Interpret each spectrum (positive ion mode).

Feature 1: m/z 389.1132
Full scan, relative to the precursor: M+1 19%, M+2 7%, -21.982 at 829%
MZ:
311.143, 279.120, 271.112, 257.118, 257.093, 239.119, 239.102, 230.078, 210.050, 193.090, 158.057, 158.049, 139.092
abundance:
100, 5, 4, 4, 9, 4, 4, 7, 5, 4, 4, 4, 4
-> Tentative composition C17H22N2NaO5S+. This scan alone may not settle the call. Some main peaks are unassigned, so the spectrum may be mixed. Elutes at 2.2 min.

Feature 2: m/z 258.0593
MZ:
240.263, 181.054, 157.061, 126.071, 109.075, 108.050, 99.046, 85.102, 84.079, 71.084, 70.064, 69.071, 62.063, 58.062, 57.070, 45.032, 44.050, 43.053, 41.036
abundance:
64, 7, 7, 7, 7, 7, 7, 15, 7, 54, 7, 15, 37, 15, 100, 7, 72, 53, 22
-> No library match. Formula: undetermined. Low-mass fragments fit 84.079 C5H10N+, 70.064 C4H8N+, 57.070 C4H9+, 45.032 C2H5O+, 44.050 C2H6N+, 43.053 C3H7+. The spectrum may be mixed. Elutes at 2.2 min.

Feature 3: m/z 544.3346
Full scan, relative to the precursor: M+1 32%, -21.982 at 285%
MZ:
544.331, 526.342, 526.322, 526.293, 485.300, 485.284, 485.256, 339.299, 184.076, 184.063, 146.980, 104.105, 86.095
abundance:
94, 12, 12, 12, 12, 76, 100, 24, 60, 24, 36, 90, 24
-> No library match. Formula: undetermined. Mass differences fit H2O to 526.322. Low-mass fragments fit 86.095 C5H12N+. Commonly read as 86.095 (leucine or isoleucine immonium), though other structures fit. Elutes at 2.3 min.

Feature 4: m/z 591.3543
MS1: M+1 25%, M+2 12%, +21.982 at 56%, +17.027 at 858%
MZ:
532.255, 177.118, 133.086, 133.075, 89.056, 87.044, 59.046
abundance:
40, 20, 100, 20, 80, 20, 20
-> Tentatively HO-PEG13-OH, OCCOCCOCCOCCOCCOCCOCCOCCOCCOCCOCCOCCOCCO or a related isomer (C26H54O14, [M+H]+). Some main peaks are unassigned, so the spectrum may be mixed. Elutes at 2.2 min.

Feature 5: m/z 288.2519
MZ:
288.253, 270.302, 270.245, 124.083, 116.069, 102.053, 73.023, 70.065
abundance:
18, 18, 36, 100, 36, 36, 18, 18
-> Tentative composition C16H34NO3+. Some main peaks are unassigned, so the spectrum may be mixed. The spectrum may be mixed. Elutes at 2.2 min.

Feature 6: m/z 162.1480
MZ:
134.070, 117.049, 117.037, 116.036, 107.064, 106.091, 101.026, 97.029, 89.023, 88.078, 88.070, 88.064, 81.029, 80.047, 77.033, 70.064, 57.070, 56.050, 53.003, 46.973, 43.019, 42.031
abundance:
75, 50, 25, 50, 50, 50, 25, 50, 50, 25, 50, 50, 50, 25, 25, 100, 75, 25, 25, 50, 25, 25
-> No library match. Formula: undetermined. Low-mass fragments fit 57.070 C4H9+. The spectrum may be mixed. Elutes at 2.2 min.

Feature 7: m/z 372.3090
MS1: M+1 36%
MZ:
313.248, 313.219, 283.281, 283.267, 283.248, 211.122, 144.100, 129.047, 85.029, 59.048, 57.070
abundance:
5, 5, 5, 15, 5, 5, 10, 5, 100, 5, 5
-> Tentative composition C21H42NO4+. Elutes at 2.2 min.
Peak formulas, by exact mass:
  m/z 57.070 C4H9+
  m/z 59.048 C3H7O+
  m/z 85.029 C4H5O2+

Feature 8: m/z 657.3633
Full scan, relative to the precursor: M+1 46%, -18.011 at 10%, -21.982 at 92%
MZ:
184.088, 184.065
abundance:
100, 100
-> Ion formula C28H58NaO15+; adduct and structure open. Another ion of the same compound would help confirm this. Elutes at 2.2 min.

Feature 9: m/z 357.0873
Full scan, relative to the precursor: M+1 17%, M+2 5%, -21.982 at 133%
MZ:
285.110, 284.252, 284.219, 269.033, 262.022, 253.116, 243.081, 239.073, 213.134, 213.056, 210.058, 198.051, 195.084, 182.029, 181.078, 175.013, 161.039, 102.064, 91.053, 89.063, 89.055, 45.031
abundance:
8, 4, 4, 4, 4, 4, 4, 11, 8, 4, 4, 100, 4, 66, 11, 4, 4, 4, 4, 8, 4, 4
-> Likely Penicillin G, CC1(C)SC2C(NC(=O)Cc3ccccc3)C(=O)N2C1C(=O)O or a close isomer (C16H18N2O4S, [M+Na]+). Class: Peptidomimetics. Elutes at 2.2 min.
Peak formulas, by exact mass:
  m/z 198.051 C10H9NNaO2+
  m/z 239.073 C12H15O3S+
  m/z 285.110 C15H18NaO4+ (loss of CN2S)
Ranked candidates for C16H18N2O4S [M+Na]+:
  0.89 Penicillin G, CC1(C)SC2C(NC(=O)Cc3ccccc3)C(=O)N2C1C(=O)O
  0.03 benzylpenillic acid, CC1(C)SC2C(C(=O)O)N=C(Cc3ccccc3)N2C1C(=O)O
  0.08 not listed

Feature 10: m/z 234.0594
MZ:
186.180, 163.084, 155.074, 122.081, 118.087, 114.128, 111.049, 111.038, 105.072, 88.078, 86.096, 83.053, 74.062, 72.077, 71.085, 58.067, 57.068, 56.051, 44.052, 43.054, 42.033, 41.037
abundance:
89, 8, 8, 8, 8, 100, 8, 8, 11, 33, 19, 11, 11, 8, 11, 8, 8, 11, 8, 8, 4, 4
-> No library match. Formula: undetermined. Low-mass fragments fit 122.081 C4H12NO3+, 43.054 C3H7+. The spectrum may be mixed. Elutes at 2.3 min.

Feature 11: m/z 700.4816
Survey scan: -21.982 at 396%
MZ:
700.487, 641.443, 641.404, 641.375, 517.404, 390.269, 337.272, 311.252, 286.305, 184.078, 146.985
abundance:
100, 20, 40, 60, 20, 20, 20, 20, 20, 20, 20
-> Tentative composition C36H72NNaO8P+. This scan alone may not settle the call. Elutes at 2.2 min.

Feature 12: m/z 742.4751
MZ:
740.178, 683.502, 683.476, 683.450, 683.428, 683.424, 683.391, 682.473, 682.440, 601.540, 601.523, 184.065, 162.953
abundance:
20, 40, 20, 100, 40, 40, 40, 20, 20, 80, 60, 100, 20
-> Tentative composition C38H74KNO8P+. Another ion of the same compound would help confirm this. The spectrum may be mixed. Elutes at 2.2 min.

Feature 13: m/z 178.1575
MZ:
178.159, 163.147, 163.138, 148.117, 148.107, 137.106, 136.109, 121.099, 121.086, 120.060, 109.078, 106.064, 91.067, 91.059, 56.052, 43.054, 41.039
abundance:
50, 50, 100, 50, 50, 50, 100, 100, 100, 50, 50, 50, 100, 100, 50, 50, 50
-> Ion formula C12H20N+; adduct and structure open. This scan alone may not settle the call. Some main peaks are unassigned, so the spectrum may be mixed. The spectrum may be mixed. Elutes at 2.3 min.

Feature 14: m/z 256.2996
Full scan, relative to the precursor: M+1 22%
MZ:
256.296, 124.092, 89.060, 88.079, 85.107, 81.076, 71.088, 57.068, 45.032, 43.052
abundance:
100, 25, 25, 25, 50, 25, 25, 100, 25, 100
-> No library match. Formula: undetermined. Low-mass fragments fit 45.032 C2H5O+. Elutes at 2.2 min.

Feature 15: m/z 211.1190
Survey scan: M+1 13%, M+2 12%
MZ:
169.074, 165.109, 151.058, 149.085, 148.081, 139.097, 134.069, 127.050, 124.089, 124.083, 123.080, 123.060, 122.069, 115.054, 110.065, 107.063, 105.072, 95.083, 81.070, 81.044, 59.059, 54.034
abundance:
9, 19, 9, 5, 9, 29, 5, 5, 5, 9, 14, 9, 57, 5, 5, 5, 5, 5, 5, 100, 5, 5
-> Tentative composition C9H15N4O2+. The call may need more than this one scan. Elutes at 2.2 min.
Peak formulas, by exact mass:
  m/z 54.034 C3H4N+
  m/z 59.059 C2H7N2+
  m/z 81.044 C4H5N2+
  m/z 81.070 C6H9+
  m/z 127.050 C5H7N2O2+ (loss of C4H8N2)
  m/z 139.097 C6H11N4+ (loss of C3H4O2)
Ranked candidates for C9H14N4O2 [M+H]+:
  0.12 Cc1ncc(CNC(=O)C(C)O)c(N)n1 (in silico)
  0.88 not listed

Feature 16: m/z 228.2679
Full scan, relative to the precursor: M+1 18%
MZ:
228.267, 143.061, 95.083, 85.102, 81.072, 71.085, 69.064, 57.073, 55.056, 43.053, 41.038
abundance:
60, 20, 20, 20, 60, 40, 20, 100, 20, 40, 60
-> Tentative composition C15H34N+. The call may need more than this one scan. Some main peaks are unassigned, so the spectrum may be mixed. Elutes at 2.2 min.

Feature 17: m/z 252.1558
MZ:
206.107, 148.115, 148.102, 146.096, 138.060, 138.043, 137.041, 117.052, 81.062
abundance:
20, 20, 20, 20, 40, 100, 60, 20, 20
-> Tentative composition C12H23NNaO3+. Another ion of the same compound would help confirm this. Some main peaks are unassigned, so the spectrum may be mixed. The spectrum may be mixed. Elutes at 2.2 min.

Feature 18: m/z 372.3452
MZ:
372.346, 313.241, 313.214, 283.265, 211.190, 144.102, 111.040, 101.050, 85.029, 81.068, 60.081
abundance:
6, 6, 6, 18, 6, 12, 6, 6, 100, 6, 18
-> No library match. Tentative formulas, best first: C22H46NO3+ (67% of fragment height). Top candidate: [M+H]+ of C22H45NO3. Assuming C22H46NO3+: fragment formulas: 283.265 C18H35O2+, 144.102 C7H14NO2+, 85.029 C4H5O2+, 81.068 C6H9+, 60.081 C3H10N+. Elutes at 2.2 min.

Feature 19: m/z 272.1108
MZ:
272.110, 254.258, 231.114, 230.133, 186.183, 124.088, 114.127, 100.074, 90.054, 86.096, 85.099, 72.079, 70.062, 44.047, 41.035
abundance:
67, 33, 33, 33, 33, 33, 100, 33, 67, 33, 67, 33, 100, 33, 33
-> Tentative composition C10H19NNaO6+. Another ion of the same compound would help confirm this. Elutes at 2.2 min.

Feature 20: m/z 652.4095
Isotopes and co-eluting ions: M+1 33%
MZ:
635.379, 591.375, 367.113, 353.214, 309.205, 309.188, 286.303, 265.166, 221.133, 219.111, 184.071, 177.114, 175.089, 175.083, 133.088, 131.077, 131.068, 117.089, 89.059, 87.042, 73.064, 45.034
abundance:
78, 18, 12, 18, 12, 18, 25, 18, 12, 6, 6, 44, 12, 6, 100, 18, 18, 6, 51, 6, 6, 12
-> Tentative composition C28H62NO15+. Class: Organooxygen compounds. Elutes at 2.2 min.
Peak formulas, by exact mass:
  m/z 45.034 C2H5O+
  m/z 73.064 C4H9O+
  m/z 89.059 C4H9O2+
  m/z 221.133 C17H17+
  m/z 265.166 C12H25O6+
  m/z 309.188 C14H29O7+
  m/z 309.205 C18H29O4+
  m/z 635.379 C28H59O15+ (loss of NH3)

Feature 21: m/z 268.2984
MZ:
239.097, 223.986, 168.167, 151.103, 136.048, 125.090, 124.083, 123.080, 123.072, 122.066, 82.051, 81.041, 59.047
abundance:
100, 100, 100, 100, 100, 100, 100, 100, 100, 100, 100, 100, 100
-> Tentative composition C18H38N+. This scan alone may not settle the call. Some main peaks are unassigned, so the spectrum may be mixed. The spectrum may be mixed. Elutes at 2.3 min.

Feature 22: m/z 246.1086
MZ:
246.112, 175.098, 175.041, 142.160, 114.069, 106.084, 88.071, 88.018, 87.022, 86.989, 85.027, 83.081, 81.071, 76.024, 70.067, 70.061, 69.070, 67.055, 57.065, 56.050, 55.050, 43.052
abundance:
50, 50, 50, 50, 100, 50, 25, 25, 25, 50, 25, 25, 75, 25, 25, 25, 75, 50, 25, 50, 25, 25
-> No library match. Formula: undetermined. Low-mass fragments fit 81.071 C6H9+, 69.070 C5H9+, 67.055 C5H7+, 56.050 C3H6N+. The spectrum may be mixed. Elutes at 2.2 min.

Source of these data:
Sample origin: Homo sapiens
Instrument: ABI Sciex 6600 TripleTOF
Material: Cultured cells
Strain: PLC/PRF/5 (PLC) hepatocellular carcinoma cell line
Genotype: circLARP2 knockout
Run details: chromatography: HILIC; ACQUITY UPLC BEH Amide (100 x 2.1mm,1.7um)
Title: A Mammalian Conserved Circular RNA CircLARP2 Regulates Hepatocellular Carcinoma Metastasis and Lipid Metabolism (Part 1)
